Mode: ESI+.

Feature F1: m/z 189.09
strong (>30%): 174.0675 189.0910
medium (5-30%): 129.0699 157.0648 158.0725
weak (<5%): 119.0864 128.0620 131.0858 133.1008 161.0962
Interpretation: Small ions: 131.0858 C10H11+, 129.0699 C10H9+. Observed at 126 s.

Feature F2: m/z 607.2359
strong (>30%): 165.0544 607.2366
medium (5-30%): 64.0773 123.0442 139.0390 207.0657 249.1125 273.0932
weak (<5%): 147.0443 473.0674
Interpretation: Small ions: 139.0390 C7H7O3+, 123.0442 C7H7O2+. Observed at 119 s.

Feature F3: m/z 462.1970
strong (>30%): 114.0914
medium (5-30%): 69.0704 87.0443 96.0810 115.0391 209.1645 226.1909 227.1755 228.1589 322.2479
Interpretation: Small ions: 115.0391 C5H7O3+, 114.0914 C6H12NO+, 96.0810 C6H10N+, 87.0443 C4H7O2+, 69.0704 C5H9+. Observed at 132 s.

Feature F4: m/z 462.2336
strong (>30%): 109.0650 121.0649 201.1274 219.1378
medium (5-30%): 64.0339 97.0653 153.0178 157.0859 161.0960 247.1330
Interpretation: Small ions: 157.0859 C8H13O3+, 121.0649 C8H9O+, 109.0650 C7H9O+, 97.0653 C6H9O+. Observed at 117 s.

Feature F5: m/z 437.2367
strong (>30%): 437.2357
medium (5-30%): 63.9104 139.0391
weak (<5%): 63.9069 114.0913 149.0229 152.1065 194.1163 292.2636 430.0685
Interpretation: Small ions: 139.0391 C7H7O3+, 114.0913 C6H12NO+. Observed at 104 s.

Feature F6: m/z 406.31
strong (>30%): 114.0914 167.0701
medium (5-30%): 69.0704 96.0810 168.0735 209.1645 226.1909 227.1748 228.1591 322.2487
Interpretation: Small ions: 114.0914 C6H12NO+, 96.0810 C6H10N+, 69.0704 C5H9+. Observed at 131 s.

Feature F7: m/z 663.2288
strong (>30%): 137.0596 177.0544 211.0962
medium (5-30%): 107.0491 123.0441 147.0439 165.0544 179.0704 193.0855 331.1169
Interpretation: Small ions: 123.0441 C7H7O2+, 107.0491 C7H7O+. Observed at 106 s.

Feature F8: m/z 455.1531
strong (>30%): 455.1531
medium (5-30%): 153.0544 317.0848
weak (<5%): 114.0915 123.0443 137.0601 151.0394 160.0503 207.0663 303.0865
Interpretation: Small ions: 137.0601 C8H9O2+, 123.0443 C7H7O2+, 114.0915 C6H12NO+. Observed at 110 s.

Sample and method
Sample origin: Euphorbiaceae
Acquired on: Q-Exactive Plus
Study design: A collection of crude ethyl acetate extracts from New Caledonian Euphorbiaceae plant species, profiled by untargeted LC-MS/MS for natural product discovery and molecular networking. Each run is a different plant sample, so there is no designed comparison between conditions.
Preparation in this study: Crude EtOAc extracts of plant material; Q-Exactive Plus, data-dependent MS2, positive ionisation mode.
Material: plant crude extract
Extract: ethyl acetate
Setting: New Caledonia
Method: Q-Exactive Plus, ddMS2, positive mode
Dataset: New Caledonian Euphorbiaceae part1
Keywords: euphorbiaceae, new-caledonia
MassIVE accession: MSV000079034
